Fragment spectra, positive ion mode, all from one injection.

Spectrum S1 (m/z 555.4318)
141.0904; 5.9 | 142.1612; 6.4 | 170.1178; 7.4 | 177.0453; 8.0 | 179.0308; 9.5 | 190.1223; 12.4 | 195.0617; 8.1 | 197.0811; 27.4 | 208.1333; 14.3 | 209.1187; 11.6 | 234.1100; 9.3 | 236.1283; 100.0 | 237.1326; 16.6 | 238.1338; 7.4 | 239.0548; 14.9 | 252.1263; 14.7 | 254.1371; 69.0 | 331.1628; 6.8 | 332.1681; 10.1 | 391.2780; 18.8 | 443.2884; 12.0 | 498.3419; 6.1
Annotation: Small ions: 170.1178 C9H16NO2+. tR 623 s.

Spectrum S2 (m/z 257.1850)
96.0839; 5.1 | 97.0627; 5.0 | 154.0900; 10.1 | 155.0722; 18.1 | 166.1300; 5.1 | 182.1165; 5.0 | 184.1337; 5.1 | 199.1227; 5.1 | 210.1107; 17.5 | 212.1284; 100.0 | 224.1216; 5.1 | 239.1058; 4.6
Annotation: Tentative formulas, best first: C13H25N2O3+ 0.10. Mass differences fit C2H7N to 212.1284. tR 766 s.

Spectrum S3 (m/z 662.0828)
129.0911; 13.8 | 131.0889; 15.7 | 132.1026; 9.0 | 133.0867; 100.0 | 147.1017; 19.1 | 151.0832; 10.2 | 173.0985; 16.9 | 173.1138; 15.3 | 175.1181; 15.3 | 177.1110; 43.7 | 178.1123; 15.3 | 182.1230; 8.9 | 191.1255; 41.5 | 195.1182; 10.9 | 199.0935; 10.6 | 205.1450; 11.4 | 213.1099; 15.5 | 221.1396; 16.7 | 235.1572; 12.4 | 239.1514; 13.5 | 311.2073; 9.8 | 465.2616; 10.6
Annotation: Small ions: 147.1017 C7H15O3+, 133.0867 C6H13O3+, 132.1026 C6H14NO2+, 129.0911 C7H13O2+. tR 433 s.

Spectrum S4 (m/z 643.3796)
116.0709; 16.4 (C5H10NO2+) | 120.0820; 12.5 | 127.0878; 22.0 | 155.0805; 37.3 | 183.1488; 100.0 (C10H19N2O+) | 197.1291; 12.4 (C10H17N2O2+) | 206.1286; 17.3 (C11H16N3O+) | 211.1436; 82.5 (C11H19N2O2+) | 217.1352; 29.6 | 227.1040; 14.6 (C11H11N6+) | 229.1536; 51.6 (C11H21N2O3+) | 244.1299; 25.3 (C10H18N3O4+) | 245.1292; 22.0 (C14H17N2O2+) | 245.1865; 14.6 (C12H25N2O3+) | 274.1536; 12.3 | 284.1378; 19.4 | 302.1501; 23.0 (C16H20N3O3+) | 319.2126; 16.0 | 342.2405; 54.5 | 399.2081; 12.7 | 641.3724; 68.8 | 643.3807; 19.5 (C33H51N6O7+ (precursor))
Annotation: C33H51N6O7+; most likely C33H50N6O7 as [M+H]+. No structure assigned. Class: Polypeptides. (p = 0.80). tR 310 s.
Ranked candidates for C33H50N6O7 [M+H]+: CCC(C)C(NC(=O)C(NC(=O)C1CCCN1C(=O)C(Cc1ccccc1)NC(=O)C1CCCN1C(=O)CN)C(C)CC)C(=O)O 0.09; CCC(C)C(NC(=O)C1CCCN1C(=O)C(Cc1ccccc1)NC(=O)C1CCCN1C(=O)CN)C(=O)NC(CC(C)C)C(=O)O 0.03; not listed 0.88

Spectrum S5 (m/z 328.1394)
112.0406; 10.0 | 120.0814; 41.7 (C8H10N+) | 121.0865; 13.2 | 129.1007; 14.8 | 130.0650; 8.3 (C9H8N+ (loss of C6H14O7)) | 132.0815; 21.3 (C9H10N+ (loss of C6H12O7)) | 133.0842; 7.3 | 143.0581; 12.3 | 161.0705; 8.6 | 162.0922; 18.8 (C10H12NO+ (loss of C5H10O6)) | 166.0852; 14.7 (C9H12NO2+ (loss of C6H10O5)) | 174.0900; 10.9 | 178.0899; 7.2 | 195.0878; 12.3 | 195.1125; 12.6 | 198.0901; 10.4 | 204.1070; 11.1 | 246.1115; 11.3 (C14H16NO3+ (loss of CH6O4)) | 247.1188; 11.3 (C11H19O6+ (loss of C4H3NO)) | 264.1229; 100.0 (C14H18NO4+ (loss of CH2O2 + H2O)) | 292.1182; 35.1 (C15H18NO5+ (loss of 2 H2O)) | 310.1283; 32.6 (C15H20NO6+ (loss of H2O))
Annotation: C15H22NO7+; most likely C15H21NO7 as [M+H]+. No structure assigned. Class: Carboxylic acids and derivatives. (p = 0.82). tR 166 s.

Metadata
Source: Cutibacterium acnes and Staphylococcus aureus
Instrument: maXis
Setting: anaerobic
Method: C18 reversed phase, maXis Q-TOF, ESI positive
Material: culture XAD16 extract
Strain: KPA171202 and JE2
Treatment: coculture
Medium: BHI with XAD16
Extract: methanol-water (4:1)
Title: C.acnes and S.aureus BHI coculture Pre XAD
